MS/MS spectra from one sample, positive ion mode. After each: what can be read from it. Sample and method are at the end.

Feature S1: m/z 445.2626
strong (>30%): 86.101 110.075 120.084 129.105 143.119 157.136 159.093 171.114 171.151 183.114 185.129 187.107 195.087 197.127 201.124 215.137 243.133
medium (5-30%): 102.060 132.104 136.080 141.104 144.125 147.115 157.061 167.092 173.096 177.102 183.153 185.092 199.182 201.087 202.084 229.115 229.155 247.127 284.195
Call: Best ion formula, uncertain: C20H37N4O7+. A better scan would help confirm this. Elutes at 197 s.

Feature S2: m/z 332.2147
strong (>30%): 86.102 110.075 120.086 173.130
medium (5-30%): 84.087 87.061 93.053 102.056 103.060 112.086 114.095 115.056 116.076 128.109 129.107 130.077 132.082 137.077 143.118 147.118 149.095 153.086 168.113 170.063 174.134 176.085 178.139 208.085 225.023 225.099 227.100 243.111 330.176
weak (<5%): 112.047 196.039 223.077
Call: No confident formula. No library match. Elutes at 197 s.

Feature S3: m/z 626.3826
strong (>30%): 129.105 186.124 [C8H16N3O2+] 328.218
medium (5-30%): 120.085 130.107 136.078 157.097 [C7H13N2O2+] 169.134 [C9H17N2O+] 171.113 [C8H15N2O2+] 173.128 [C8H17N2O2+] 186.090 187.107 187.127 197.129 [C10H17N2O2+] 198.125 199.107 201.122 213.086 213.127 [C15H17O+] 215.137 217.115 227.101 229.119 229.153 230.113 231.168 235.104 [C7H15N4O5+] 243.132 244.128 281.160 [C12H25O7+] 299.170 [C12H27O8+] 329.224 396.225 [C18H30N5O5+] 495.287 623.031 626.381 [C29H52N7O8+ precursor]
Call: Likely formula C29H51N7O8 ([M+H]+, ion C29H52N7O8+). Elutes at 198 s.

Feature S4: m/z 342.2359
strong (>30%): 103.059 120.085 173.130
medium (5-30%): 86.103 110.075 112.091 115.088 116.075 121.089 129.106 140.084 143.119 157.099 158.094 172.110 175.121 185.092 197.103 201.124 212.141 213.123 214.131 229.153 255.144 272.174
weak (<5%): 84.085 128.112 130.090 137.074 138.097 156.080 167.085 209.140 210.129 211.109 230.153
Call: Composition C17H32N3O4+; not identified further. A better scan would help confirm this. Much of the strong signal is not assigned to this ion. Elutes at 198 s.

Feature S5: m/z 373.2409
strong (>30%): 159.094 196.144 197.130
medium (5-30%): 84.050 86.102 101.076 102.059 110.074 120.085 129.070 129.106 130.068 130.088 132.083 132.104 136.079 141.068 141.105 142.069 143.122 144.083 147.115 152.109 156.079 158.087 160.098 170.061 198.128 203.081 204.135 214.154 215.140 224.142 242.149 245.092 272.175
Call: Composition C17H33N4O5+; not identified further. A better scan would help confirm this. Much of the strong signal is not assigned to this ion. Elutes at 199 s.

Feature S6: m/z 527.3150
strong (>30%): 187.110 [C11H13N3+•] 200.140 228.134 [C10H18N3O3+]
medium (5-30%): 86.101 141.106 155.121 183.115 183.149 [C10H19N2O+] 188.114 201.142 229.148
weak (<5%): 110.075 120.085 129.105 136.079 147.081 155.083 156.080 159.095 169.099 171.116 185.163 187.145 197.129 199.183 211.144 [C11H19N2O2+] 212.101 213.123 214.155 215.140 224.140 282.179 284.122 285.126 300.192 341.216
Call: Best ion formula, uncertain: C24H43N6O7+. Elutes at 199 s.

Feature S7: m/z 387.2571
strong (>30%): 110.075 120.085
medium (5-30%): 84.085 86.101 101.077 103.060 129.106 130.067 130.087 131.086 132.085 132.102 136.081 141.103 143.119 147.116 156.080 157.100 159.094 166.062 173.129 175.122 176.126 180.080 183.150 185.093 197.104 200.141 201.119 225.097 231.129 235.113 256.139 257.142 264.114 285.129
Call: Low-mass fragments fit 173.129 C8H17N2O2+, 143.119 C7H15N2O+, 141.103 C7H13N2O+, 132.102 C6H14NO2+, 131.086 C10H11+, 130.087 C6H12NO2+. No confident formula. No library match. Elutes at 200 s.

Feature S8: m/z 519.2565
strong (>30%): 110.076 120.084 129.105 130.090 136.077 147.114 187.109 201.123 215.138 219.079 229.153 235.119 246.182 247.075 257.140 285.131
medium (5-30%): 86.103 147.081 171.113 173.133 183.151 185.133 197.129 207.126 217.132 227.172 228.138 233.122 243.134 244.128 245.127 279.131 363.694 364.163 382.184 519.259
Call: Low-mass fragments fit 173.133 C13H17+, 171.113 C8H15N2O2+. No confident formula. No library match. Elutes at 201 s.

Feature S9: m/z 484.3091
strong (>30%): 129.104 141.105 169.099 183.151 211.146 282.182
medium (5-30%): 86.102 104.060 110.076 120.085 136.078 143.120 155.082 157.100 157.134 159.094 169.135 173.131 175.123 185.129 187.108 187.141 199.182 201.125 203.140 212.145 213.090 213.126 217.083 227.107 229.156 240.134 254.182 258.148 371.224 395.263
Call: Composition C23H42N5O6+; not identified further. A better scan would help confirm this. Elutes at 202 s.

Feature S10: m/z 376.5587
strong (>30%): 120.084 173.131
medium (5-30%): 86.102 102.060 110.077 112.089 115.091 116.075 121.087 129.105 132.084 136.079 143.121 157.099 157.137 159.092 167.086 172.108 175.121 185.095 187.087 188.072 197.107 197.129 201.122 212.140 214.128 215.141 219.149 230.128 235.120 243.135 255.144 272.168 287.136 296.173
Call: Low-mass fragments fit 172.108 C7H14N3O2+, 167.086 C13H11+, 159.092 C10H11N2+. No confident formula. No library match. Elutes at 205 s.

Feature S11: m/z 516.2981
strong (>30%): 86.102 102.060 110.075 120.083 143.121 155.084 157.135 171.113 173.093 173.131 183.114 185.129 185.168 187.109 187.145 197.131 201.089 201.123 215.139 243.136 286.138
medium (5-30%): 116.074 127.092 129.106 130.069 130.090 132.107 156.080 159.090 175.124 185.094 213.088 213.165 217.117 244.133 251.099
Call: Low-mass fragments fit 171.113 C8H15N2O2+, 156.080 C11H10N+. No confident formula. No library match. Elutes at 205 s.

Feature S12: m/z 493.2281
strong (>30%): 86.101 110.076 120.084 129.105 156.078 [C9H11NNa+] 197.129 [C10H17N2O2+] 199.181 [C11H23N2O+] 201.121 [C7H18N2NaO3+] 214.155 215.139 [C10H19N2O3+] 231.170 [C11H23N2O3+] 235.119 243.106 371.169 [C19H26NNaO5+•] 419.697
medium (5-30%): 136.078 143.121 169.136 183.152 185.166 [C10H21N2O+] 187.107 [C8H15N2O3+] 216.100 [C11H15NNaO2+] 217.134 [C13H17N2O+] 225.101 [C12H14N2NaO+] 229.159 [C16H21O+] 245.128 [C14H17N2O2+] 247.113 [C18H15O+] 257.140 [C16H19NO2+•] 263.139 [C14H19N2O3+] 265.085 [C17H13O3+] 272.119 285.133 [C14H21O6+] 342.190 364.169 400.165 457.199
Call: Best ion formula, uncertain: C26H34N2NaO6+. This ion alone may not settle the call. Elutes at 206 s.

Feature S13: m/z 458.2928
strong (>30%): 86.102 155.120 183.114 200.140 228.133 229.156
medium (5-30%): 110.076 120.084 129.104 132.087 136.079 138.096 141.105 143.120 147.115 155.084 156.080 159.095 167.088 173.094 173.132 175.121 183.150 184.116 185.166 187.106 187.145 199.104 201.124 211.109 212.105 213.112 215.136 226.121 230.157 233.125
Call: Best ion formula, uncertain: C21H40N5O6+. This spectrum alone may not be enough to confirm it. Elutes at 207 s.

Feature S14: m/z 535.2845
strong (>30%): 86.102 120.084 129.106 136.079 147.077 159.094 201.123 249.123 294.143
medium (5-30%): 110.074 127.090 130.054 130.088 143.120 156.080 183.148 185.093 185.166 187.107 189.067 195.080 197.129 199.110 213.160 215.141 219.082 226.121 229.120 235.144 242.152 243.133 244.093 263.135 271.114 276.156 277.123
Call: Best ion formula, uncertain: C25H39N6O7+. A better scan would help confirm this. Elutes at 207 s.

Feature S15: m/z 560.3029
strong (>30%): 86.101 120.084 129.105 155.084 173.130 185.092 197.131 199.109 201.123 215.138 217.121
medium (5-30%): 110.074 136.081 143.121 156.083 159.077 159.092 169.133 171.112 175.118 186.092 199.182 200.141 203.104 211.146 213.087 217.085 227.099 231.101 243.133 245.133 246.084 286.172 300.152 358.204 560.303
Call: Best ion formula, uncertain: C27H46NO11+. This spectrum alone may not be enough to confirm it. Much of the strong signal is not assigned to this ion. Elutes at 207 s.

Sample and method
Source: Mus musculus
Acquired on: maXis 4G
Material: duodenum
Treatment: PLT bile acid gavage
Extract: methanol-water (7:3)
Project: Bile acids gavage experiment
MassIVE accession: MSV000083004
